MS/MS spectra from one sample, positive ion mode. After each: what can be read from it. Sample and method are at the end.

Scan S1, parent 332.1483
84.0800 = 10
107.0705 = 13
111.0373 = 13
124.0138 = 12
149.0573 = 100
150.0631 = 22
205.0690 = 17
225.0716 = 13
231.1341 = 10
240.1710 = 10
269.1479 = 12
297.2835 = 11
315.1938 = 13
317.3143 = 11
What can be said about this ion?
Tentative composition C18H22NO5+. A better scan would help confirm this. Some main peaks are unassigned, so the spectrum may be mixed. Retention 1.2 min.

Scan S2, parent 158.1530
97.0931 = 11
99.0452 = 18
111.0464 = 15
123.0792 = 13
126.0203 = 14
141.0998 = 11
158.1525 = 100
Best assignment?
Tentative composition C9H20NO+. A better scan would help confirm this. Retention 1.4 min.

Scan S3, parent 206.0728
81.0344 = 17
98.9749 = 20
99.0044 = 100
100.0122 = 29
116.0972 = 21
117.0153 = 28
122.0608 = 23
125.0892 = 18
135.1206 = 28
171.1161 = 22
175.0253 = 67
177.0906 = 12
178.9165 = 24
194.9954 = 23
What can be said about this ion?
No formula scored well. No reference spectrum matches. Retention 1.4 min.

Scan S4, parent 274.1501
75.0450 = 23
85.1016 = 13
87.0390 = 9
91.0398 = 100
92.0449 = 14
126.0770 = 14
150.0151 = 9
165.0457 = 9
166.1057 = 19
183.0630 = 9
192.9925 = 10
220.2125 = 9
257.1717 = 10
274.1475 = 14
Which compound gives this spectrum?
Low-mass fragments fit 75.0450 C3H7O2+. No formula scored well. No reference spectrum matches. Retention 1.4 min.

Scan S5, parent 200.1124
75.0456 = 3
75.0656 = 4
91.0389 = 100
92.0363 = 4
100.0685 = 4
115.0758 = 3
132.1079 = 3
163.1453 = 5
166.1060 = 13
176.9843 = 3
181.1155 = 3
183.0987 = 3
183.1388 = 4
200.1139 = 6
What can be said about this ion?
Likely formula C6H14O6 ([M+NH4]+, ion C6H18NO6+). A better scan would help confirm this. Confidence 0.91. Retention 1.4 min.
Peak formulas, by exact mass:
200.1139 C6H18NO6+ (precursor)
91.0389 C3H7O3+

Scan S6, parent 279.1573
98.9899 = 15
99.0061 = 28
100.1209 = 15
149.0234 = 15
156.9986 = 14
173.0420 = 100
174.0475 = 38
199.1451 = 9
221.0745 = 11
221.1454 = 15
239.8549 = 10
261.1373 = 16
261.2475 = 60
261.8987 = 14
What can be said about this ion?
Ion formula C16H23O4+; adduct and structure open. A better scan would help confirm this. Some main peaks are unassigned, so the spectrum may be mixed. Retention 1.7 min.

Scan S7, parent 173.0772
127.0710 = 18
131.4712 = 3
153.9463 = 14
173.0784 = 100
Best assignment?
Tentative composition C6H14NaO4+. A better scan would help confirm this. Retention 1.7 min.

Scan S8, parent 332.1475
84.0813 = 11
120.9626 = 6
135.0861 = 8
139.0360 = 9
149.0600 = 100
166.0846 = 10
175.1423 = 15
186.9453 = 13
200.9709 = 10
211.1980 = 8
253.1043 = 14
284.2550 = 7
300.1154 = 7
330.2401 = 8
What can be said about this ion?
Likely formula C18H18O5 ([M+NH4]+, ion C18H22NO5+). A better scan would help confirm this. Confidence 0.71. Retention 1.8 min.
Ranked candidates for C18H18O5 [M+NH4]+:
Diethylene glycol dibenzoate, O=C(OCCOCCOC(=O)c1ccccc1)c1ccccc1 (32%)
something else (68%)
Peak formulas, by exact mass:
149.0600 C9H9O2+

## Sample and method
MS platform: maXis
Study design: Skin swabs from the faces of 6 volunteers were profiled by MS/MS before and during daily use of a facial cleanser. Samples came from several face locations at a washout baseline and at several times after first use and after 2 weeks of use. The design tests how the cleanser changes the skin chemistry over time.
Run details: run type: blank
Study: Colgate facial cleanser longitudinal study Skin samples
Tags: Facial cleanser, skin, temporal
